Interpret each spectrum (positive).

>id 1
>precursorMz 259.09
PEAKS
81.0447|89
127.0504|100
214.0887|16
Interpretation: By mass alone: 81.0447 C4H5N2+. Eluted at 683 s.

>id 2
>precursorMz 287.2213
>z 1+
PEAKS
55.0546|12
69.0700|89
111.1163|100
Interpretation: By mass alone: 69.0700 C5H9+, 55.0546 C4H7+. Eluted at 682 s.

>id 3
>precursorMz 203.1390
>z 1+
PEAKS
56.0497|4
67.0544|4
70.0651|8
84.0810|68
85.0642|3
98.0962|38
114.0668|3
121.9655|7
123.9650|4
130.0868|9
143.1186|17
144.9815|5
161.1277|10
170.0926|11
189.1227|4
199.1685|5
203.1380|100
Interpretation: By mass alone: 130.0868 C6H12NO2+, 98.0962 C6H12N+, 84.0810 C5H10N+, 70.0651 C4H8N+, 67.0544 C5H7+, 56.0497 C3H6N+. Commonly read as 84.0810 (lysine or pipecolate immonium), though other structures fit. Eluted at 682 s.

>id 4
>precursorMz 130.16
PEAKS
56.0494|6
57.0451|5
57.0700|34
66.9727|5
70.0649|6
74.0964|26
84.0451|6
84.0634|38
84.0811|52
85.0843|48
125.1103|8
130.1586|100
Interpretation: By mass alone: 74.0964 C4H12N+, 57.0700 C4H9+. Eluted at 684 s.

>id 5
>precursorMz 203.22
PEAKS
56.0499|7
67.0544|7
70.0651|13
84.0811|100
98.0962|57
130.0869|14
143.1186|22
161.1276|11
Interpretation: Not annotated. Eluted at 680 s.

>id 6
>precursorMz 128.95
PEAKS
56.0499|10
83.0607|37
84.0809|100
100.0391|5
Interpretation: No annotation. Eluted at 685 s.

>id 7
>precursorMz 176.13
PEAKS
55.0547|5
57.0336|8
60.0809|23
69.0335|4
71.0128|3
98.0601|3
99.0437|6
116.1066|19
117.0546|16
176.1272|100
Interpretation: By mass alone: 117.0546 C5H9O3+, 60.0809 C3H10N+, 57.0336 C3H5O+, 55.0547 C4H7+. Eluted at 681 s.

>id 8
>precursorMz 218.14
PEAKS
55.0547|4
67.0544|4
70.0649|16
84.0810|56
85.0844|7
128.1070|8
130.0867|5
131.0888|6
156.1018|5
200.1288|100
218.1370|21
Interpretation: By mass alone: 128.1070 C7H14NO+, 84.0810 C5H10N+, 70.0649 C4H8N+. Commonly read as 84.0810 (lysine or pipecolate immonium), 70.0649 (proline immonium), though other structures fit. Eluted at 681 s.

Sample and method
Sample origin: Homo sapiens
Instrument: Q Exactive
This injection: smoking: NonSmoker; clinical group: resistant hypertension patients; method: pHILIC, Q Exactive, positive mode MS/MS; material: urine; extract: chloroform/methanol/water (1:3:1)
Project: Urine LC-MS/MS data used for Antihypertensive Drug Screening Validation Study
